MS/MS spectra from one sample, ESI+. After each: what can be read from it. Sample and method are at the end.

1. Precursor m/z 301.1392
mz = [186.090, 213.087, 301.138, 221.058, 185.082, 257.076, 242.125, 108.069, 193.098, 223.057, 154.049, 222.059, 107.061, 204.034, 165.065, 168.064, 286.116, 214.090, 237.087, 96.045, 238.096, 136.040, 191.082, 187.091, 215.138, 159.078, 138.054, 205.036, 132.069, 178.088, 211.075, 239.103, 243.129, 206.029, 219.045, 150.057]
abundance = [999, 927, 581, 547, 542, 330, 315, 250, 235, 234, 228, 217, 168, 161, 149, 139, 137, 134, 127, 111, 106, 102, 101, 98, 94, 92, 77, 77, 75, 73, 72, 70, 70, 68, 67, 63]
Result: Ranked ion formulas (unconfirmed): C13H21N2O6+, score 0.18. tR 33 s.

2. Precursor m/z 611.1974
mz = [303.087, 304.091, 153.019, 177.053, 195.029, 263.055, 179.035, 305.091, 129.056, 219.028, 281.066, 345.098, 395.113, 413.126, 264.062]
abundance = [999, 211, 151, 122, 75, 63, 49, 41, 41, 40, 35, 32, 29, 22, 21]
annotation = ["C16H15O6+", "", "C7H5O4+", "C10H9O3+", "C9H7O5+", "C13H11O6+", "C9H7O4+", "", "C6H9O3+", "", "", "", "", "", ""]
Result: Tentatively Hesperidin, COc1ccc(C2CC(=O)c3c(O)cc(OC4OC(COC5OC(C)C(O)C(O)C5O)C(O)C(O)C4O)cc3O2)cc1O or a related isomer (C28H34O15, [M+H]+). Class: Flavonoids. Estimated probability 0.51. tR 270 s.
Chance of each structure for C28H34O15 [M+H]+: 0.51 Hesperidin, COc1ccc(C2CC(=O)c3c(O)cc(OC4OC(COC5OC(C)C(O)C(O)C5O)C(O)C(O)C4O)cc3O2)cc1O; 0.15 Neohesperidin, COc1ccc(C2CC(=O)c3c(O)cc(OC4OC(CO)C(O)C(O)C4OC4OC(C)C(O)C(O)C4O)cc3O2)cc1O; 0.34 other

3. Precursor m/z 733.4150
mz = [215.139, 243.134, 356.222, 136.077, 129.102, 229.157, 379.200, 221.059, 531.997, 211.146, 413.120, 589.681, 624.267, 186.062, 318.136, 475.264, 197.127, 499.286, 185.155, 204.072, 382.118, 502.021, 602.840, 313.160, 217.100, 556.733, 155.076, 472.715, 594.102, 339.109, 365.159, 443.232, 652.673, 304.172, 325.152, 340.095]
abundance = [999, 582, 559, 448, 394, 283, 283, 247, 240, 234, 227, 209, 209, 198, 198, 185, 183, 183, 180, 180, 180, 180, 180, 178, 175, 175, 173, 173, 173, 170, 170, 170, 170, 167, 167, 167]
annotation = ["C10H19N2O3+", "", "", "C8H10NO+", "C6H13N2O+", "", "", "", "", "", "", "", "", "", "", "", "C10H17N2O2+", "", "C11H21O2+", "C5H10N5O4+", "", "", "", "", "C17H13+", "", "", "", "", "", "", "", "", "", "", ""]
Result: Ion formula probably C36H57N6O10+. A better scan would help confirm this. Estimated probability 0.77. tR 277 s.

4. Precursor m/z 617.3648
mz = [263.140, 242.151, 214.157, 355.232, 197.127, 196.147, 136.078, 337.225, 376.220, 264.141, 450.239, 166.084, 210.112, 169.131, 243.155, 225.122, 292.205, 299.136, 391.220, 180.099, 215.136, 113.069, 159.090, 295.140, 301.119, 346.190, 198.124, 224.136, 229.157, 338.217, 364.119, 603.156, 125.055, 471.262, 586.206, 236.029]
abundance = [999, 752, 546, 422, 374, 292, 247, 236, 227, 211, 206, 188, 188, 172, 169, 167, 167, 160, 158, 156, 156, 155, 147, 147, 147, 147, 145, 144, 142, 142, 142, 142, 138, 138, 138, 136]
annotation = ["C14H19N2O3+", "C11H20N3O3+", "", "", "", "", "", "", "", "", "C21H32N5O6+", "", "C11H16NO3+", "", "", "", "", "", "", "C5H14N3O4+", "", "", "C10H11N2+", "C13H19N4O4+", "", "", "C9H16N3O2+", "C6H18N5O4+", "", "", "", "", "", "", "", ""]
Result: C31H49N6O7+; most likely C31H48N6O7 as [M+H]+. No structure assigned. Class: Polypeptides. A better scan would help confirm this. Estimated probability 0.85. tR 312 s.

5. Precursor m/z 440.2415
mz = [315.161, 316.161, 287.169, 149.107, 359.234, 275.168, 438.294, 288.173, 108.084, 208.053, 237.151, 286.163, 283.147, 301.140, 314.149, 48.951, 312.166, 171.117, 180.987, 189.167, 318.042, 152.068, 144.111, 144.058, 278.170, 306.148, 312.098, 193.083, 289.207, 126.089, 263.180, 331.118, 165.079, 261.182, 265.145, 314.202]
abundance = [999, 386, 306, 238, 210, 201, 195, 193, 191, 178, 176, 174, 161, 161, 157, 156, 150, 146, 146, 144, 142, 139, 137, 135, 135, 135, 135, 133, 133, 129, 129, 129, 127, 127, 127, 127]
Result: Ranked ion formulas (unconfirmed): C18H38N3O7S+, score 0.08. tR 395 s.

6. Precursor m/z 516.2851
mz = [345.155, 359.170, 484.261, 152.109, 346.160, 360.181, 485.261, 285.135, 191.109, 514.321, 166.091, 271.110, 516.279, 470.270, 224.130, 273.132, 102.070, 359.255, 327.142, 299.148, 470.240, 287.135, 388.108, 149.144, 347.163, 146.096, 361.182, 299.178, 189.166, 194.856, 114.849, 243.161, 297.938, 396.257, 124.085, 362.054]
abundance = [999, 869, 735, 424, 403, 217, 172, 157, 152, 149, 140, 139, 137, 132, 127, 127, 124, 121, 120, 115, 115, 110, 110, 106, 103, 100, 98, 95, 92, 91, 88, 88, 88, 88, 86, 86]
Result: Losses from the precursor: CH4O to 484.261, C2H6O to 470.240. tR 403 s.

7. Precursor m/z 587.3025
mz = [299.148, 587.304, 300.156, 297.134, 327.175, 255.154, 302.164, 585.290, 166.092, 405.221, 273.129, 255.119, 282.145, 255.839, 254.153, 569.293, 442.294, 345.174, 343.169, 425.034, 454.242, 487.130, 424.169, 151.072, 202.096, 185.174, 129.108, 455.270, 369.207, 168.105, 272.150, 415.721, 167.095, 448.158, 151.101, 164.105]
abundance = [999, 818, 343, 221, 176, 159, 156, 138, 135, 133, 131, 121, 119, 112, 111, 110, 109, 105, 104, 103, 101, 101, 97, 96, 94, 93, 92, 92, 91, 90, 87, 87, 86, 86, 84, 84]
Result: Losses from the precursor: H2O to 569.293. tR 413 s.

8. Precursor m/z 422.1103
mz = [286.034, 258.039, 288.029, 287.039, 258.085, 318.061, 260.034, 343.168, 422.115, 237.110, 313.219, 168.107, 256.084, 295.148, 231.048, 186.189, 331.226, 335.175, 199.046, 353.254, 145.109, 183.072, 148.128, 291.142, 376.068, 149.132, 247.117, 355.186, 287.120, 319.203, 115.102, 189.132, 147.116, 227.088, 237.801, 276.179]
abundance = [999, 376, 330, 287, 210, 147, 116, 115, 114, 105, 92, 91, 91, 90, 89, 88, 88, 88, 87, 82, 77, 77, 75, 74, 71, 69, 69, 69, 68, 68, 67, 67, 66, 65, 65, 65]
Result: Ranked ion formulas (unconfirmed): C18H21N3O7P+, score 0.15. tR 415 s.

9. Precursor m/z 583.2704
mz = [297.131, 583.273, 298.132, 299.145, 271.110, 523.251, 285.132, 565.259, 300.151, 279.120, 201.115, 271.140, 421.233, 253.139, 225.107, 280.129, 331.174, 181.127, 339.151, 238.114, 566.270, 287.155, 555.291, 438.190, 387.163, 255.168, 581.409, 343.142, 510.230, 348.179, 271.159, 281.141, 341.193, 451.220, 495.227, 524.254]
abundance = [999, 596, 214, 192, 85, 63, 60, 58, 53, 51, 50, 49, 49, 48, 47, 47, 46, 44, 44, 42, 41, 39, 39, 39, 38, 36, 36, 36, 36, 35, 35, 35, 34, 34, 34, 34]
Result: Ranked ion formulas (unconfirmed): C24H43N2O14+, score 0.15. tR 424 s.

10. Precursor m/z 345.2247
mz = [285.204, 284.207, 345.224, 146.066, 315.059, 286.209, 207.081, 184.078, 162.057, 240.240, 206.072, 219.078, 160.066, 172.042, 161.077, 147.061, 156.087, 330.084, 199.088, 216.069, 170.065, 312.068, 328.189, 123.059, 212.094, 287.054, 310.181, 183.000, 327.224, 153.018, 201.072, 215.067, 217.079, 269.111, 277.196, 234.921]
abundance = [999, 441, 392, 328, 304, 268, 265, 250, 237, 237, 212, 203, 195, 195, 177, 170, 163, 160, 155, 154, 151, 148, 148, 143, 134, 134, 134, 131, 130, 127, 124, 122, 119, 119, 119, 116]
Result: Losses from the precursor: C2H4O2 to 285.204. tR 436 s.

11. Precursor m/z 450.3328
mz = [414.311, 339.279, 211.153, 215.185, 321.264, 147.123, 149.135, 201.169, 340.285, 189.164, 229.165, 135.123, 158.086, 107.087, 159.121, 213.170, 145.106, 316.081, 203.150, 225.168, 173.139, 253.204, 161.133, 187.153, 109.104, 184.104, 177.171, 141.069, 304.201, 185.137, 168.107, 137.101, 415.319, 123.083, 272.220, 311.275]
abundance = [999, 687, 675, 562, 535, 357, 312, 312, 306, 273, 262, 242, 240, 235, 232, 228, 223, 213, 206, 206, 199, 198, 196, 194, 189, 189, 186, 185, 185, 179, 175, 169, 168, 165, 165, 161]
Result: Losses from the precursor: 2 H2O to 414.311. By mass alone: 107.087 C8H11+. tR 447 s.

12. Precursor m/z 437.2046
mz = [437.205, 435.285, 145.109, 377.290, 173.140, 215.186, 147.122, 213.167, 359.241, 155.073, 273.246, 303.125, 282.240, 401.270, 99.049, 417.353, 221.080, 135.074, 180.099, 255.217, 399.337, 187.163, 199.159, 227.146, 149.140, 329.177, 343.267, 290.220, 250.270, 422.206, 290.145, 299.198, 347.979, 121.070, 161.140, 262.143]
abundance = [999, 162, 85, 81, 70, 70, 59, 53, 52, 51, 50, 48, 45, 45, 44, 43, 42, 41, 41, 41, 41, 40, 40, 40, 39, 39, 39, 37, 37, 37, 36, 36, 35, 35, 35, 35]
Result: By mass alone: 161.140 C6H17N4O+, 149.140 C5H17N4O+. tR 462 s.

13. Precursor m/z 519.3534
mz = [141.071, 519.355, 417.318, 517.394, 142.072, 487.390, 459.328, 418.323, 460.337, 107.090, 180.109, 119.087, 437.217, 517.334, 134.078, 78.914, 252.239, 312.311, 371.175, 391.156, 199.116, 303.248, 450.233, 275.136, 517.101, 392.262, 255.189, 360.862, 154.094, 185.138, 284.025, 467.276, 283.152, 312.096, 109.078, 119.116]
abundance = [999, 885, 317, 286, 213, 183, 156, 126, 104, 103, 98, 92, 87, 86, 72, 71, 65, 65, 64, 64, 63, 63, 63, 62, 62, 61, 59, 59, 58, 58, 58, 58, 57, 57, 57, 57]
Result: By mass alone: 119.116 C5H15N2O+, 109.078 C6H9N2+. tR 493 s.

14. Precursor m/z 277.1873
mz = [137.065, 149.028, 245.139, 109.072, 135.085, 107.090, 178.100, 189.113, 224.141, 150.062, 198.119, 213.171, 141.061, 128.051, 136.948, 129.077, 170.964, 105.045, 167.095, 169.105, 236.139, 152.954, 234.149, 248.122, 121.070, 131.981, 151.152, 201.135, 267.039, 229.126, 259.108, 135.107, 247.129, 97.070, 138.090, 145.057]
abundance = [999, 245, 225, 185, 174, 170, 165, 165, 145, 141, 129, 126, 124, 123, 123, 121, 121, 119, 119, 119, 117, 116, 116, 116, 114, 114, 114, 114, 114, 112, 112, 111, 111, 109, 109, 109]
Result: Losses from the precursor: CH2O2 + H2O to 213.171. tR 510 s.

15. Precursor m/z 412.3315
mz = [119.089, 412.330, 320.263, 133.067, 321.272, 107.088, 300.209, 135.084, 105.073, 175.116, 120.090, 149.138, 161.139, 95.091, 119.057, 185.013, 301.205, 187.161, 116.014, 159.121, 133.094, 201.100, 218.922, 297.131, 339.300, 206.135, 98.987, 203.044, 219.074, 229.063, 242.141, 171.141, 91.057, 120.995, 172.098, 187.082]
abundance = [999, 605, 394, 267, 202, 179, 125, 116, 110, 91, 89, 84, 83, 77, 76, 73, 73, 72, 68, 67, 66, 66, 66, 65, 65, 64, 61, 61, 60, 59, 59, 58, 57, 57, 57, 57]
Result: Losses from the precursor: C3H9NO2 to 321.272. By mass alone: 149.138 C5H17N4O+. tR 530 s.

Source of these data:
Species: Homo sapiens
Mass spectrometer: maXis
Study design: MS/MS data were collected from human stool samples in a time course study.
Method: maXis instrument, MS/MS
Material: stool
Data set: Human Stool Study from Human Stool
